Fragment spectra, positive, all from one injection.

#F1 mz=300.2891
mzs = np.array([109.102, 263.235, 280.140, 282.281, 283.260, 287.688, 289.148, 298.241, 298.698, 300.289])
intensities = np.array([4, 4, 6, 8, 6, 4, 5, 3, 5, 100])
Composition C18H38NO2+; not identified further. Eluted at 8.6 min.

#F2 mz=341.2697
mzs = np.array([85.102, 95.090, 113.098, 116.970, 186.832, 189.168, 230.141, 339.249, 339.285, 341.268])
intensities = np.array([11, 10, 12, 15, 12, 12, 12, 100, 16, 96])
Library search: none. No confident formula. Eluted at 8.6 min.

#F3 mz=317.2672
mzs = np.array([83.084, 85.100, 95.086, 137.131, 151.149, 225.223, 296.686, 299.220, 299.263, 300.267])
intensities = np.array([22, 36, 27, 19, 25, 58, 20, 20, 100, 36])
Ion formula probably C18H37O4+. Much of the strong signal is not assigned to this ion. Eluted at 8.6 min.

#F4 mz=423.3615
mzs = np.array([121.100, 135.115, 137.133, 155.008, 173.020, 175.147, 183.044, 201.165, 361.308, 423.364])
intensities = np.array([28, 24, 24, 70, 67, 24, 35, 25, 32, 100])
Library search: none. No confident formula. Eluted at 8.6 min.

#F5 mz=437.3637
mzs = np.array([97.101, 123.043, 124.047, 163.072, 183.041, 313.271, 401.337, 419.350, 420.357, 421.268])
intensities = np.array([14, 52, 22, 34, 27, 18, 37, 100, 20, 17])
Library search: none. No confident formula. By mass alone: 123.043 C7H7O2+, 97.101 C7H13+. Eluted at 8.7 min.

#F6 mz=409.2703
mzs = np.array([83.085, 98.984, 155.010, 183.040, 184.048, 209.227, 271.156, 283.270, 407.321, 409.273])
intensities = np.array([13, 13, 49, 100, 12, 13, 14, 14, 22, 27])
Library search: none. No confident formula. By mass alone: 83.085 C6H11+. Eluted at 8.7 min.

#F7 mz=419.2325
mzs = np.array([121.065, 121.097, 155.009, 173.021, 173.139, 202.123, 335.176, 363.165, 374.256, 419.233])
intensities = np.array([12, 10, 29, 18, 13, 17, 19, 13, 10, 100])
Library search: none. No confident formula. By mass alone: 173.139 C7H17N4O+, 121.097 C4H13N2O2+, 121.065 C8H9O+. Eluted at 8.7 min.

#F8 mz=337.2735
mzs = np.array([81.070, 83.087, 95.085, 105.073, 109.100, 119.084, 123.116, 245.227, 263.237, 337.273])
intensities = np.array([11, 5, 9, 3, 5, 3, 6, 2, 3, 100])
A weak lead: MG 18:2, C21H38O4, [M+H-H2O]+. A better scan would help confirm this. Eluted at 8.7 min.
Peak formulas, by exact mass: 81.070 C6H9+; 95.085 C7H11+; 109.100 C8H13+; 119.084 C9H11+; 123.116 C9H15+; 337.273 precursor

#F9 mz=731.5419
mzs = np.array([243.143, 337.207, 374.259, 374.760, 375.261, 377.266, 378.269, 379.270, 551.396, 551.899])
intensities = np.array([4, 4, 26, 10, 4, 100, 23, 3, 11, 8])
Ion formula probably C42H76NaO8+. A better scan would help confirm this. Eluted at 8.7 min.
Peak formulas, by exact mass: 374.259 C27H34O+•; 377.266 C21H38NaO4+

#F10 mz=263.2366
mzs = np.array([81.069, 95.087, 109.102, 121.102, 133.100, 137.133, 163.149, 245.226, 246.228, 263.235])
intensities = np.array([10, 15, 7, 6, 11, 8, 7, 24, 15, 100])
Composition C18H31O+; not identified further. A better scan would help confirm this. Eluted at 8.7 min.

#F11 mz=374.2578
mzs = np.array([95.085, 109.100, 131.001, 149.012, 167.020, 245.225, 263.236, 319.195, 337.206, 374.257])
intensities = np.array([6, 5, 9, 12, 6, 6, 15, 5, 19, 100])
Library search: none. No confident formula. By mass alone: 109.100 C8H13+, 95.085 C7H11+. Eluted at 8.7 min.

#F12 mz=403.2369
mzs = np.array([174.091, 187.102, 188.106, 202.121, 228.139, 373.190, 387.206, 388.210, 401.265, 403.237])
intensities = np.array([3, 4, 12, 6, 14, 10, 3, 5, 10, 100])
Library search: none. No confident formula. Eluted at 8.8 min.

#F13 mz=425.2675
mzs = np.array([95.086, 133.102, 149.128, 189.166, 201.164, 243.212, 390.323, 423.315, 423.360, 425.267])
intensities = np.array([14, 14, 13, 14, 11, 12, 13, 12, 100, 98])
Ion formula probably C27H37O4+. Eluted at 8.8 min.

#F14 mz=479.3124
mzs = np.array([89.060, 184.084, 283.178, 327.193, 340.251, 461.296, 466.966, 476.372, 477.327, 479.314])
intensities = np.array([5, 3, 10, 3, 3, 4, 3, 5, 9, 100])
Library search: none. No confident formula. By mass alone: 89.060 C4H9O2+. Possible markers: 89.060 (polyethylene glycol unit). Eluted at 8.8 min.

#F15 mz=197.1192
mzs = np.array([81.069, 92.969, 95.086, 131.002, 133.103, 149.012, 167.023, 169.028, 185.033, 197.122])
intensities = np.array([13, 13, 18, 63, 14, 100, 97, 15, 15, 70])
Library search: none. No confident formula. Precursor loses CH2O2 + H2O to 133.103. Eluted at 8.8 min.

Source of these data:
Organism: Mus musculus
Acquired on: Bruker impact HD (Q-TOF)
Sample metadata: time: embryonic day 17.5; material: feces
Title: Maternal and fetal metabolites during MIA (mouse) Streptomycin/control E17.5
